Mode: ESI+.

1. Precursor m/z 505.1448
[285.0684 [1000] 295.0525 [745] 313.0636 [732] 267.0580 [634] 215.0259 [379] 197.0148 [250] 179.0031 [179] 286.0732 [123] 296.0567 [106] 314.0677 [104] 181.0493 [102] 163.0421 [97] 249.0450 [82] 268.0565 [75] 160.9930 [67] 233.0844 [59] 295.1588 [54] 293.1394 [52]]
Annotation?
Reads as iron adduct ion (FeC17H34N2O10Na+). Confidence 0.68. Eluted at 226 s.

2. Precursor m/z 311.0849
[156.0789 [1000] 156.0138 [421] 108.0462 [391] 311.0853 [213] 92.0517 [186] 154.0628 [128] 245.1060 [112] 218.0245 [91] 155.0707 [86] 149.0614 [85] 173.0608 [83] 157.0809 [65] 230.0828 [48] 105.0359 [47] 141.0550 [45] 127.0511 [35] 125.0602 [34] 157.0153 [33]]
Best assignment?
Tentatively Sulfadimethoxine, COc1cc(NS(=O)(=O)c2ccc(N)cc2)nc(OC)n1 or a related isomer (C12H14N4O4S, [M+H]+). A better scan would help confirm this. Confidence 0.59. Eluted at 232 s.
Fragment ions: 245.1060 = C12H13N4O2+; 218.0245 = C6H8N3O4S+; 155.0707 = C8H11O3+; 149.0614 = C9H9O2+; 141.0550 = C7H9O3+; 105.0359 = C4H9OS+; 92.0517 = C3H10NS+
Structure candidates for C12H14N4O4S [M+H]+, most likely first: Sulfadimethoxine, COc1cc(NS(=O)(=O)c2ccc(N)cc2)nc(OC)n1: 20%; Sulfadoxine, COc1ncnc(NS(=O)(=O)c2ccc(N)cc2)c1OC: 6%; something else: 74%

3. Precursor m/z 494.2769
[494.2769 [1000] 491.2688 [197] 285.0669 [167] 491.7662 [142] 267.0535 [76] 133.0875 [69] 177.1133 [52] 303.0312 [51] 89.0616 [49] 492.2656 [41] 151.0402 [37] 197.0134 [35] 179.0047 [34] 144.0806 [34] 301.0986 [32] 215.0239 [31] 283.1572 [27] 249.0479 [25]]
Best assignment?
Ion formula probably C24H41NNaO8+. Another ion of the same compound would help confirm this. Eluted at 233 s.

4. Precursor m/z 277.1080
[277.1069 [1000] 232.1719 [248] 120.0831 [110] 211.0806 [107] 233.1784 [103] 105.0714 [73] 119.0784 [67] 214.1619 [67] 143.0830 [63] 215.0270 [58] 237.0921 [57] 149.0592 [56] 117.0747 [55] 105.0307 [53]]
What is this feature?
Ion formula probably C13H18NaO5+. A better scan would help confirm this. Eluted at 233 s.

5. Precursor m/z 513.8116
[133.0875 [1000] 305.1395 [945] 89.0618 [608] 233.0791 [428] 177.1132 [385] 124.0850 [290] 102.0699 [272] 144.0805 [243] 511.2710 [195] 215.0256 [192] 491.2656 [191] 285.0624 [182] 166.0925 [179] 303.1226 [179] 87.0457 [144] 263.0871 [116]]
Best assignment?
Low-mass fragments fit 89.0618 C4H9O2+, 87.0457 C4H7O2+. Often a marker: 89.0618 (polyethylene glycol unit); isomers are possible. Eluted at 236 s.

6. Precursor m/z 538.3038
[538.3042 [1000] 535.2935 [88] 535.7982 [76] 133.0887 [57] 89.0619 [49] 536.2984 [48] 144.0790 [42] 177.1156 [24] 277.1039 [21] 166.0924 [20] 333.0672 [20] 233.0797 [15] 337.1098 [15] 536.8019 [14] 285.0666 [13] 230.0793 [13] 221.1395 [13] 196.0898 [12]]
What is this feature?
Ion formula probably C26H45NNaO9+. Another ion of the same compound would help confirm this. Eluted at 237 s.

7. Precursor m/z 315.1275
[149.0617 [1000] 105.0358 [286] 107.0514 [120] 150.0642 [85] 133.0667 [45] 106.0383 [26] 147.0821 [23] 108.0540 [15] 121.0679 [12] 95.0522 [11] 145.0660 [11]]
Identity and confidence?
[M+H]+ of C18H18O5; probably Diethylene glycol dibenzoate, O=C(OCCOCCOC(=O)c1ccccc1)c1ccccc1 or a near isomer. Confidence 0.89. Eluted at 240 s.
Fragment ions: 149.0617 = C9H9O2+; 133.0667 = C9H9O+
Structure candidates for C18H18O5 [M+H]+, most likely first: Diethylene glycol dibenzoate, O=C(OCCOCCOC(=O)c1ccccc1)c1ccccc1: 48%; something else: 52%

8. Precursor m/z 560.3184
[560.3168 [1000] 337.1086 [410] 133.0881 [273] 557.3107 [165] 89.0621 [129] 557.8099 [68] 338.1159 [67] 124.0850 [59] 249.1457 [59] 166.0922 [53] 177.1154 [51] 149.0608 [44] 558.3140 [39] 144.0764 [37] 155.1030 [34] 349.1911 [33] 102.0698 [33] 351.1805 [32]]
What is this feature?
Ion formula probably C26H46N3O10+. Another ion of the same compound would help confirm this. Confidence 0.63. Eluted at 241 s.
Fragment ions: 249.1457 = C10H21N2O5+; 149.0608 = C9H9O2+; 144.0764 = C5H10N3O2+

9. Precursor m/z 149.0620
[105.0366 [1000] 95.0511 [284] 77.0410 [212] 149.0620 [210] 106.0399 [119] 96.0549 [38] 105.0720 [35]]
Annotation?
Low-mass fragments fit 95.0511 C6H7O+. Ranked ion formulas (unconfirmed): C6H13O2S+ (80% of fragment height). Eluted at 242 s.

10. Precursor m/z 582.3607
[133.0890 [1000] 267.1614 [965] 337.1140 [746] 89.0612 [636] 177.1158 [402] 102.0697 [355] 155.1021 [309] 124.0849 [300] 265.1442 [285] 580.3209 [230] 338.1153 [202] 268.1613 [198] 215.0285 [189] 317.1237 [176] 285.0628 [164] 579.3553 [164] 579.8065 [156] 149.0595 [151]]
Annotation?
Ion formula probably C38H48NO4+. Another ion of the same compound would help confirm this. Confidence 0.67. Eluted at 245 s.
Fragment ions: 267.1614 = C15H23O4+; 265.1442 = C15H21O4+; 149.0595 = C9H9O2+

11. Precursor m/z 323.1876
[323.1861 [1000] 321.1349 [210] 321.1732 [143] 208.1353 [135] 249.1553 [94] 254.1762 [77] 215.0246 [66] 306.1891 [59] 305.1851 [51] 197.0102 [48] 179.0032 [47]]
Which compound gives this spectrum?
Ion formula probably C18H27O5+. A better scan would help confirm this. Eluted at 246 s.

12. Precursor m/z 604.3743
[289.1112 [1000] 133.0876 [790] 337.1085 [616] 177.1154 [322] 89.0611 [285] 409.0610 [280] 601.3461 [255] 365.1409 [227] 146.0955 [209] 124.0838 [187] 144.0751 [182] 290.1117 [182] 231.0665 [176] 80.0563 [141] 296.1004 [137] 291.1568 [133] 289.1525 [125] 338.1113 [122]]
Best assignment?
Low-mass fragments fit 144.0751 C5H10N3O2+, 89.0611 C4H9O2+. Often a marker: 89.0611 (polyethylene glycol unit); isomers are possible. Eluted at 247 s.

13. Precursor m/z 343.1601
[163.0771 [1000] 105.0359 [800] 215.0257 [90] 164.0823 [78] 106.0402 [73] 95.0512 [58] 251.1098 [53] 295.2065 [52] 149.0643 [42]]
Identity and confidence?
Ion formula probably C18H20FN4O2+. A better scan would help confirm this. Confidence 0.69. Eluted at 248 s.
Fragment ions: 163.0771 = C10H11O2+; 105.0359 = C4H6FO2+

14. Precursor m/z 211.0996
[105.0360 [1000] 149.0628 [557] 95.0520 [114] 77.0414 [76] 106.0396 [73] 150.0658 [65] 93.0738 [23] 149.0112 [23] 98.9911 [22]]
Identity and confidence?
Ranked ion formulas (unconfirmed): C8H19O4S+ (65% of fragment height). Eluted at 248 s.

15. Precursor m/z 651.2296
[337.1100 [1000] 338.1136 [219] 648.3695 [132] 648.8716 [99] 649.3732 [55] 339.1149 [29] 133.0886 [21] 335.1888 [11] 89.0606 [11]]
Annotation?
Ranked ion formulas (unconfirmed): C31H39O15+ (64% of fragment height). Eluted at 249 s.

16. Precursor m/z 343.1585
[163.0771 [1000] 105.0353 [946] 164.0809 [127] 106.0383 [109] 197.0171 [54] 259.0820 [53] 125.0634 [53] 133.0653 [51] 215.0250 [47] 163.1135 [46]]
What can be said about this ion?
Tentatively Di(propylene glycol) dibenzoate, CC(COCC(C)OC(=O)c1ccccc1)OC(=O)c1ccccc1 (C20H22O5, [M+H]+). Likely class: Benzene and substituted derivatives. Confidence 0.60. Eluted at 268 s.
Fragment ions: 163.1135 = C11H15O+; 163.0771 = C10H11O2+; 133.0653 = C9H9O+; 105.0353 = C7H5O+
Structure candidates for C20H22O5 [M+H]+, most likely first: Di(propylene glycol) dibenzoate, CC(COCC(C)OC(=O)c1ccccc1)OC(=O)c1ccccc1: 60%; 2-(2-benzoyloxypropoxy)propyl benzoate, CC(COC(=O)c1ccccc1)OCC(C)OC(=O)c1ccccc1: 11%; 3-(3-benzoyloxypropoxy)propyl benzoate, O=C(OCCCOCCCOC(=O)c1ccccc1)c1ccccc1: 10%; 2-(1-benzoyloxypropan-2-yloxy)propyl benzoate, CC(COC(=O)c1ccccc1)OC(C)COC(=O)c1ccccc1: 9%; something else: 10%

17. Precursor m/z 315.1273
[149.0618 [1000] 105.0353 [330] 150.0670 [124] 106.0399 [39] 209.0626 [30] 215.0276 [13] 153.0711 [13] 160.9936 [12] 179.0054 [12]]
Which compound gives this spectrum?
[M+H]+ of C18H18O5; probably Diethylene glycol dibenzoate, O=C(OCCOCCOC(=O)c1ccccc1)c1ccccc1 or a near isomer. Confidence 0.89. Eluted at 275 s.
Fragment ions: 149.0618 = C9H9O2+; 105.0353 = C7H5O+
Structure candidates for C18H18O5 [M+H]+, most likely first: Diethylene glycol dibenzoate, O=C(OCCOCCOC(=O)c1ccccc1)c1ccccc1: 48%; something else: 52%

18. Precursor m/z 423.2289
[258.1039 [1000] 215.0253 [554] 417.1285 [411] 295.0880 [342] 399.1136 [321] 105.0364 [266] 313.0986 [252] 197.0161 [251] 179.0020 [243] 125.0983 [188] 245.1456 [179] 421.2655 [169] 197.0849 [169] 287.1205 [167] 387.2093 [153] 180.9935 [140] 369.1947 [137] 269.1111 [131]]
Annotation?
Mass differences fit 2 H2O to 387.2093, 3 H2O to 369.1947. Eluted at 280 s.

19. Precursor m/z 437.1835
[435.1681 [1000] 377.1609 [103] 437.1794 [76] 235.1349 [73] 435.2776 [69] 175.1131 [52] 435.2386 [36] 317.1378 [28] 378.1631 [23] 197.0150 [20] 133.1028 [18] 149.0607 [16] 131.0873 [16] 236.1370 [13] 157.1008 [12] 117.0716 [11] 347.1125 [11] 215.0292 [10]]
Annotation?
Ion formula probably C20H30NaO9+. A better scan would help confirm this. Some main peaks are unassigned, so the spectrum may be mixed. Eluted at 286 s.

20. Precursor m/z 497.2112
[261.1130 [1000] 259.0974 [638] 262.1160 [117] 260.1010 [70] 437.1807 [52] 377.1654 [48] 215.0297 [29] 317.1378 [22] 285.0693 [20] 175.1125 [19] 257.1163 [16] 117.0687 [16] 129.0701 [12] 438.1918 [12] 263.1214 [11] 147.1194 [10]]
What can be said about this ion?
Ranked ion formulas (unconfirmed): C27H33N2O5S+ (100% of fragment height). Eluted at 287 s.

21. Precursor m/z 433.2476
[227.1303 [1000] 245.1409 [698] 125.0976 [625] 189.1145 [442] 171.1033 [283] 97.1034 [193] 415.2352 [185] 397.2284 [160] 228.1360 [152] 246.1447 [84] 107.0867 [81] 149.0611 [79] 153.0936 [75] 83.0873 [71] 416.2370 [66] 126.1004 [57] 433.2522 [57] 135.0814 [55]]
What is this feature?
Reads as magnesium adduct ion (MgC18H39N3O5S+). Confidence 0.54. Eluted at 292 s.

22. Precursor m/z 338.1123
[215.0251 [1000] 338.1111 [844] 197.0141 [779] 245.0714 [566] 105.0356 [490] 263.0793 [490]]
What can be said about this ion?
Ion formula probably C18H18NaO5+. The selected precursor is its M+1 isotope peak. Eluted at 292 s.

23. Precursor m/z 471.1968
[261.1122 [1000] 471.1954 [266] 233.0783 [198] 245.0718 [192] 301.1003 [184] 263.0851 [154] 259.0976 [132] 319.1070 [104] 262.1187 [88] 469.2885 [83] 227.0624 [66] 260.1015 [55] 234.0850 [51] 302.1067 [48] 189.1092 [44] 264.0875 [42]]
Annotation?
Likely formula C24H32O8 ([M+Na]+, ion C24H32NaO8+). A better scan would help confirm this. Confidence 0.76. Eluted at 293 s.
Fragment ions: 471.1954 = precursor; 233.0783 = C11H14NaO4+

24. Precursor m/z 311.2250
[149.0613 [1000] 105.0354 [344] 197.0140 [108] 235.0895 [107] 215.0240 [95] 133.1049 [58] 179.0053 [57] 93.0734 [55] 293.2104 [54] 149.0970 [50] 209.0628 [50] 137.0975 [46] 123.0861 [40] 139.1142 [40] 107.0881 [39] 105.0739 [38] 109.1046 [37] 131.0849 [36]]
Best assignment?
Ion formula C18H31O4+; adduct and structure open. A better scan would help confirm this. Confidence 0.93. Eluted at 296 s.
Fragment ions: 293.2104 = C18H29O3+; 149.0970 = C10H13O+; 149.0613 = C9H9O2+; 137.0975 = C9H13O+; 105.0354 = C7H5O+

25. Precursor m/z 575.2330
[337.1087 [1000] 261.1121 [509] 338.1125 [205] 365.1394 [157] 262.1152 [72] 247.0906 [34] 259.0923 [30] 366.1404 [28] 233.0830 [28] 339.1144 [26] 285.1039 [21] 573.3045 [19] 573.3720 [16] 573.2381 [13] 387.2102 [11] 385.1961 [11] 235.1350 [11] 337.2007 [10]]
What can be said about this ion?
Ion formula probably C31H36NaO9+. Confidence 0.60. Eluted at 297 s.

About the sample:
Species: Homo sapiens
Instrument: maXis
Preparation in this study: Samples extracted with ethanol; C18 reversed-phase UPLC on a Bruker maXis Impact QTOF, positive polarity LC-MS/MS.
Clinical group: healthy late preterm infant
Method: C18 RP-UPLC maXis Impact positive mode
Material: skin swab
Tags: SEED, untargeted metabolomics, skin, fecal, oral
